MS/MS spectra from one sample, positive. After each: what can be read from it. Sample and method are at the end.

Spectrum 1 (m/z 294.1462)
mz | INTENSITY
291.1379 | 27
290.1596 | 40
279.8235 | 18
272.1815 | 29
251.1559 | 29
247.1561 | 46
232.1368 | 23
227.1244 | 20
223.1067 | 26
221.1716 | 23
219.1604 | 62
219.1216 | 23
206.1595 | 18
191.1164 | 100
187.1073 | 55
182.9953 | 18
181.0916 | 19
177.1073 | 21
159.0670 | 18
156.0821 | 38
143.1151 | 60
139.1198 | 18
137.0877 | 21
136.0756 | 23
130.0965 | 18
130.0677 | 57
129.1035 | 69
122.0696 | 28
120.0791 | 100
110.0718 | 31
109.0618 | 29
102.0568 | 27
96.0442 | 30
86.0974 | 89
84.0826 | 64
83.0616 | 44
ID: Low-mass fragments fit 156.0821 C11H10N+, 129.1035 C6H13N2O+, 86.0974 C5H12N+. Commonly read as 86.0974 (leucine or isoleucine immonium), though other structures fit. Ranked ion formulas (unconfirmed): C14H20N3O4+ (score 0.20, explains 52%). RT = 81 s

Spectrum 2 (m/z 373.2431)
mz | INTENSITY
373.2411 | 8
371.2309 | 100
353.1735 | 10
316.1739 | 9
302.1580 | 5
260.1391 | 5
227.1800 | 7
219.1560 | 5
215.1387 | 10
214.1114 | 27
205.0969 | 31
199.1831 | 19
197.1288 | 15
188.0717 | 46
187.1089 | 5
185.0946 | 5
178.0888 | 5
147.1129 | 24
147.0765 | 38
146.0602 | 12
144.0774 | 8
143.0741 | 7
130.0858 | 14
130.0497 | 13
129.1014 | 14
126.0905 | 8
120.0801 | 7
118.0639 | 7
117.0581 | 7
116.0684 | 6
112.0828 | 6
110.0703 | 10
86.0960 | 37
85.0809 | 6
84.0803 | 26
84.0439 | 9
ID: Likely formula C17H32N4O5 ([M+H]+, ion C17H33N4O5+). RT = 81 s.
Fragment ions: 84.0439: C4H6NO+ | 84.0803: C5H10N+ | 86.0960: C5H12N+ | 120.0801: C8H10N+ | 130.0497: C5H8NO3+ | 130.0858: C6H12NO2+ | 144.0774: C5H10N3O2+ | 146.0602: C9H8NO+ | 147.0765: C5H11N2O3+ | 147.1129: C6H15N2O2+ | 187.1089: C8H15N2O3+ | 188.0717: C11H10NO2+ | 197.1288: C10H17N2O2+ | 205.0969: C11H13N2O2+ | 215.1387: C10H19N2O3+ | 260.1391: C14H18N3O2+ | 373.2411: C17H33N4O5+ (precursor)

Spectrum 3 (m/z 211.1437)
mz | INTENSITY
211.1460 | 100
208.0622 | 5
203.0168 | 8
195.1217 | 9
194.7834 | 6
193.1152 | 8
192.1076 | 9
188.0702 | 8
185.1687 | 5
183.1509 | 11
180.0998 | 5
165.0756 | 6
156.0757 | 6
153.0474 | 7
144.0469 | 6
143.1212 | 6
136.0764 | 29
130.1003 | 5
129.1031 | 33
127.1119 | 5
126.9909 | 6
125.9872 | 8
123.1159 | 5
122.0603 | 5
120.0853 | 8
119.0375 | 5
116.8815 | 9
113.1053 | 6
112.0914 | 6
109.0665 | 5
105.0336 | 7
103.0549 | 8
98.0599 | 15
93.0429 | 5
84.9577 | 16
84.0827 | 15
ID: Ion formula C11H19N2O2+; adduct and structure open. This scan alone may not settle the call. RT = 83 s

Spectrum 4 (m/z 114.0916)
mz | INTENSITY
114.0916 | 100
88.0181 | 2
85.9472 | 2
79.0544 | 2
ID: Ion formula C6H12NO+; adduct and structure open. RT = 86 s

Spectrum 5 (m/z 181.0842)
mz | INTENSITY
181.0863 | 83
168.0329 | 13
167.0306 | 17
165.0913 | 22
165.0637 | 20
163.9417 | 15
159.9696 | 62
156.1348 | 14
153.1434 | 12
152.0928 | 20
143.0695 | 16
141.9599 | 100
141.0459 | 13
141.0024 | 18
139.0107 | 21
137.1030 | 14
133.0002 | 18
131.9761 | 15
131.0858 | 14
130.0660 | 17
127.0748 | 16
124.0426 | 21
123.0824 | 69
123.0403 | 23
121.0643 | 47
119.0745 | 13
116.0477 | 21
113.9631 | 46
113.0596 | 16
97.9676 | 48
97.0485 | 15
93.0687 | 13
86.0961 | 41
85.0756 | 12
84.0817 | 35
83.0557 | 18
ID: Reads as inorganic or metal-containing ion. This scan alone may not settle the call. RT = 87 s

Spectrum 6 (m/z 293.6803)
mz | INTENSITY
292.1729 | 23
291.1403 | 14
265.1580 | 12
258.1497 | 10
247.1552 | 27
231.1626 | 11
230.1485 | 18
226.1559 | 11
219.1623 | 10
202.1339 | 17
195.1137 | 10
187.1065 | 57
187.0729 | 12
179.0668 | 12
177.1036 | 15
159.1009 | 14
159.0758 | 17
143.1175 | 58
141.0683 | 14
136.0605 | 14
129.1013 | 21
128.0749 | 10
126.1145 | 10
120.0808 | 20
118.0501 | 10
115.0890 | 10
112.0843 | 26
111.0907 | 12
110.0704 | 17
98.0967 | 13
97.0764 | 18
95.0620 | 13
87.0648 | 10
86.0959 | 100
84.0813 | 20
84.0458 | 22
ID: Low-mass fragments fit 86.0959 C5H12N+, 84.0813 C5H10N+. Commonly read as 86.0959 (leucine or isoleucine immonium), 84.0813 (lysine or pipecolate immonium), though other structures fit. RT = 87 s

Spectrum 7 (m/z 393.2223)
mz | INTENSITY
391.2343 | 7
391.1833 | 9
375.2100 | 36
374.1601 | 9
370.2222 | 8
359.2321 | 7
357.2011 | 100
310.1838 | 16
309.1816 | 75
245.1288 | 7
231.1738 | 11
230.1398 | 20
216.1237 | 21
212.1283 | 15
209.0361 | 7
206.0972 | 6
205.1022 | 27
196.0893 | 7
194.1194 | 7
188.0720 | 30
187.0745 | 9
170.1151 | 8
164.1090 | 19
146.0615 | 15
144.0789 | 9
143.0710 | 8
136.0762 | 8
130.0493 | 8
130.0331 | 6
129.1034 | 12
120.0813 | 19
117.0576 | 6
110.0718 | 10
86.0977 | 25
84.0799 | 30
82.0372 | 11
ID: Best ion formula, uncertain: C17H33N2O8+. This scan alone may not settle the call. RT = 87 s.
Fragment ions: 120.0813: C8H10N+ | 129.1034: C6H13N2O+ | 130.0493: C5H8NO3+ | 136.0762: C8H10NO+ | 143.0710: C7H11O3+ | 187.0745: C12H11O2+ | 188.0720: C11H10NO2+ | 205.1022: C16H13+ | 206.0972: C15H12N+ | 212.1283: C11H18NO3+ | 216.1237: C10H18NO4+ | 230.1398: C11H20NO4+ | 231.1738: C16H23O+ | 245.1288: C14H17N2O2+ | 309.1816: C16H25N2O4+ loss of CH8O4 | 357.2011: C17H29N2O6+ loss of 2 H2O

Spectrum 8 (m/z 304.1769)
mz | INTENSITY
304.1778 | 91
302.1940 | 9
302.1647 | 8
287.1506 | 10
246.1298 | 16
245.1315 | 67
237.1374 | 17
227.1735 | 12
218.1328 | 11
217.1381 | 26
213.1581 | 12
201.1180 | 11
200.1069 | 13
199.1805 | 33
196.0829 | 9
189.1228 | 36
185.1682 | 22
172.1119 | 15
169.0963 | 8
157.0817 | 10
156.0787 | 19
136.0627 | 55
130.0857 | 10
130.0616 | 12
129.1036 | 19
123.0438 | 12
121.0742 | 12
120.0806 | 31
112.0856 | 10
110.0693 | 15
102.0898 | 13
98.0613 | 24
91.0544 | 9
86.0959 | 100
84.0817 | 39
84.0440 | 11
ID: [M+H]+ of C15H21N5O2; a weak lead is N=C(N)NCCCC1NC(=O)C(Cc2ccccc2)NC1=O or something close to it. Class: Carboxylic acids and derivatives. This scan alone may not settle the call. RT = 88 s.
Fragment ions: 84.0440: C4H6NO+ | 84.0817: C5H10N+ | 86.0959: C5H12N+ | 91.0544: C7H7+ | 120.0806: C8H10N+ | 123.0438: C7H7O2+ | 130.0616: C4H8N3O2+ | 130.0857: C6H12NO2+ | 136.0627: C5H6N5+ | 172.1119: C12H14N+ | 196.0829: C7H10N5O2+ | 200.1069: C13H14NO+ | 287.1506: C15H19N4O2+ loss of NH3 | 304.1778: C15H22N5O2+ (precursor)
Ranked candidates for C15H21N5O2 [M+H]+: N=C(N)NCCCC1NC(=O)C(Cc2ccccc2)NC1=O (69%) | none of these (31%)

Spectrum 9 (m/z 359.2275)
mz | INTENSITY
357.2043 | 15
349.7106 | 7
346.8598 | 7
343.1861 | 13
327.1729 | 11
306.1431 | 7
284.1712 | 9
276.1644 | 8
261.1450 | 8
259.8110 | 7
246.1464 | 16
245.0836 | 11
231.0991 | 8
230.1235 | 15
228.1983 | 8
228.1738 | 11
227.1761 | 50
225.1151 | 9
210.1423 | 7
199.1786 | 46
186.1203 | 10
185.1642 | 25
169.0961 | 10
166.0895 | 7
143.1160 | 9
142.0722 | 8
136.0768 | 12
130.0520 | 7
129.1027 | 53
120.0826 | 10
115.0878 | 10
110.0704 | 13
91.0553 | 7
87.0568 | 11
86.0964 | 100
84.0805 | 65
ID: Likely formula C16H30N4O5 ([M+H]+, ion C16H31N4O5+). Class: Polypeptides. This scan alone may not settle the call. RT = 89 s.
Fragment ions: 84.0805: C5H10N+ | 86.0964: C5H12N+ | 91.0553: C7H7+ | 115.0878: C5H11N2O+ | 129.1027: C6H13N2O+ | 136.0768: C8H10NO+ | 185.1642: C10H21N2O+ | 227.1761: C12H23N2O2+ | 231.0991: C9H15N2O5+ | 261.1450: C11H21N2O5+ loss of C5H10N2
Ranked candidates for C16H30N4O5 [M+H]+: Ile-Leu-Asn, CCC(C)C(N)C(=O)NC(CC(C)C)C(=O)NC(CC(N)=O)C(=O)O (4%) | Leu-Ile-Asn, CCC(C)C(NC(=O)C(N)CC(C)C)C(=O)NC(CC(N)=O)C(=O)O (3%) | Leu-Leu-Asn, CC(C)CC(N)C(=O)NC(CC(C)C)C(=O)NC(CC(N)=O)C(=O)O (3%) | none of these (90%)

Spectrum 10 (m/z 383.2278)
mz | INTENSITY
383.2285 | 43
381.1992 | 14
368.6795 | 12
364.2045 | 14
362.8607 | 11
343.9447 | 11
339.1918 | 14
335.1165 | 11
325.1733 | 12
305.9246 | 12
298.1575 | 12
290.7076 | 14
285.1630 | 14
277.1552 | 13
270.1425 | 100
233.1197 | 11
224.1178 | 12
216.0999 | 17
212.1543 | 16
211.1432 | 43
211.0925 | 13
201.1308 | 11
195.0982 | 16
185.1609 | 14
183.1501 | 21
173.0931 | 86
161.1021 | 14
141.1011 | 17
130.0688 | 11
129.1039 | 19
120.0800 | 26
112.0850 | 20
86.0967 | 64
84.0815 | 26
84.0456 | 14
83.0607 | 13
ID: Best ion formula, uncertain: C18H31N4O5+. This scan alone may not settle the call. RT = 89 s.
Fragment ions: 83.0607: C4H7N2+ | 84.0456: C4H6NO+ | 84.0815: C5H10N+ | 86.0967: C5H12N+ | 120.0800: C8H10N+ | 173.0931: C7H13N2O3+ | 183.1501: C10H19N2O+ | 195.0982: C6H15N2O5+ | 211.1432: C11H19N2O2+ | 233.1197: C17H15N+• | 277.1552: C15H21N2O3+ | 298.1575: C17H20N3O2+ loss of CH11NO3 | 339.1918: C17H27N2O5+ loss of CH4N2 | 383.2285: C18H31N4O5+ (precursor)

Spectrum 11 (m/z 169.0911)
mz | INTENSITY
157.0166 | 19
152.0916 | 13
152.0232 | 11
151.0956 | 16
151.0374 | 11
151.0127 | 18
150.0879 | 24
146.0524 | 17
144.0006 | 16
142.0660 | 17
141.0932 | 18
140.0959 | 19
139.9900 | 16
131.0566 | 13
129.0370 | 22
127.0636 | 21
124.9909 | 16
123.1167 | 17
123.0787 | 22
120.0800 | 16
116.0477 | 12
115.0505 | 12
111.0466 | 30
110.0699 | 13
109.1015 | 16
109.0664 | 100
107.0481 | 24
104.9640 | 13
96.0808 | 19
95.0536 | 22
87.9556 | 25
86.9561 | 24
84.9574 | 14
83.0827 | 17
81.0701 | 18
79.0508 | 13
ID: Low-mass fragments fit 142.0660 C10H8N+, 123.1167 C9H15+, 109.1015 C8H13+, 96.0808 C6H10N+. RT = 90 s

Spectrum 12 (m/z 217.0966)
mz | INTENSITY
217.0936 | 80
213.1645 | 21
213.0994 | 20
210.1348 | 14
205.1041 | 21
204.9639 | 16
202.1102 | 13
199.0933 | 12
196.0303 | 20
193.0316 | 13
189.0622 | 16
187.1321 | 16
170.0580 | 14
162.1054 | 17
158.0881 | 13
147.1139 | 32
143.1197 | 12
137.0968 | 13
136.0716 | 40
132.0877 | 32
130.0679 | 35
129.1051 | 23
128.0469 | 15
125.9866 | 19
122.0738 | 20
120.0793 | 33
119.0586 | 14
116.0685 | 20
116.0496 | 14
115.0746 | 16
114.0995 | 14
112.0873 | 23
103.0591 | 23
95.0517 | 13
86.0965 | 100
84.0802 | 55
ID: Best ion formula, uncertain: C10H14N2NaO2+. Another ion of the same compound would help confirm this. RT = 90 s

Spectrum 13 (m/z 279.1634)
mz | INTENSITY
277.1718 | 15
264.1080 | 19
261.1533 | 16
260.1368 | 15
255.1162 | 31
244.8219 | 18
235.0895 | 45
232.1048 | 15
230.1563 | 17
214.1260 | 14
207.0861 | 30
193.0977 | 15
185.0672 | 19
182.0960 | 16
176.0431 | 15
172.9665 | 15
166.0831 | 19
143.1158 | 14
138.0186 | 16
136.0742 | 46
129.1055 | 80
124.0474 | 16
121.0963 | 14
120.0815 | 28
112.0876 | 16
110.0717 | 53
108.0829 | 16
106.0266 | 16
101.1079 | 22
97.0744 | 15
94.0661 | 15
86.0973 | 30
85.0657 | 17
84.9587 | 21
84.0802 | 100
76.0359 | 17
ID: Neutral losses: H2O to 261.1533. Low-mass fragments fit 120.0815 C8H10N+, 101.1079 C5H13N2+, 94.0661 C6H8N+, 86.0973 C5H12N+, 85.0657 C5H9O+, 84.0802 C5H10N+. Commonly read as 120.0815 (phenylalanine immonium), 86.0973 (leucine or isoleucine immonium), 84.0802 (lysine or pipecolate immonium), though other structures fit. RT = 94 s

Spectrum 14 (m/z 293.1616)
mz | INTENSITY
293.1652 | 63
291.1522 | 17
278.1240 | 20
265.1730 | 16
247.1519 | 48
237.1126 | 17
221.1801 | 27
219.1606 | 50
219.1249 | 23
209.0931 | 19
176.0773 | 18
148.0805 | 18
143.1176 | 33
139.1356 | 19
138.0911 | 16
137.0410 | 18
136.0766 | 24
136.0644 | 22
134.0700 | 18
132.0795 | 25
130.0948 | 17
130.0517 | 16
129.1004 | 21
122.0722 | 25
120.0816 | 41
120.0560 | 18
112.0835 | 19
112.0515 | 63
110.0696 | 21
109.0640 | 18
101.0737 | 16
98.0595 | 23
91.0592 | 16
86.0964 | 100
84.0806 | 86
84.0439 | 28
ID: Neutral losses: C2H2O3 to 219.1606. Low-mass fragments fit 136.0766 C8H10NO+, 120.0816 C8H10N+, 86.0964 C5H12N+, 84.0806 C5H10N+, 84.0439 C4H6NO+. Commonly read as 136.0766 (tyrosine immonium), 120.0816 (phenylalanine immonium), 86.0964 (leucine or isoleucine immonium), though other structures fit. Ranked ion formulas (unconfirmed): C14H21N4O3+ (score 0.25, explains 70%). RT = 98 s

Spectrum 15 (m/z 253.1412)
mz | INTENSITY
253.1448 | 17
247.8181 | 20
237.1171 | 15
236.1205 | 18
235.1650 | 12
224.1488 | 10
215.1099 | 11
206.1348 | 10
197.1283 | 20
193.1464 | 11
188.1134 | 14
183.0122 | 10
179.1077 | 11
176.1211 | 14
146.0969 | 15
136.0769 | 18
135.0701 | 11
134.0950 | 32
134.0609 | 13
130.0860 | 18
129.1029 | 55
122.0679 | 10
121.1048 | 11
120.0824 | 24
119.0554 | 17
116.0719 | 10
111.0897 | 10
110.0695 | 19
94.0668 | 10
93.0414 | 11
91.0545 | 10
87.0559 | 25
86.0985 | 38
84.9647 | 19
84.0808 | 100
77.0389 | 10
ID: Low-mass fragments fit 146.0969 C10H12N+, 129.1029 C6H13N2O+, 87.0559 C3H7N2O+, 84.0808 C5H10N+. Commonly read as 84.0808 (lysine or pipecolate immonium), though other structures fit. RT = 99 s

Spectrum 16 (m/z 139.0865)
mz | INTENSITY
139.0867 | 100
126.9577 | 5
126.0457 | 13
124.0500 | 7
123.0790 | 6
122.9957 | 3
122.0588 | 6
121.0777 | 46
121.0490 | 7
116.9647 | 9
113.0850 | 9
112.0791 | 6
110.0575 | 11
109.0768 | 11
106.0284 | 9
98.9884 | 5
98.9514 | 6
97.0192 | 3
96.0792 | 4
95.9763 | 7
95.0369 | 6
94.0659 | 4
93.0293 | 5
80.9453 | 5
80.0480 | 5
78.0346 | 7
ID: Likely formula C7H10N2O ([M+H]+, ion C7H11N2O+). RT = 100 s

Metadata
Organism: Eggerthella sinensis
Mass spectrometer: maXis
Preparation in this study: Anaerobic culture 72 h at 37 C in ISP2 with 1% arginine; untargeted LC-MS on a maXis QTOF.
Time: 72 h
Setting: anaerobic, 37 C
Strain: DSM16107
Method: maXis
Medium: ISP2 with 1% arginine
Title: UCSF E lenta cultures of 30 isolates
Keywords: culture
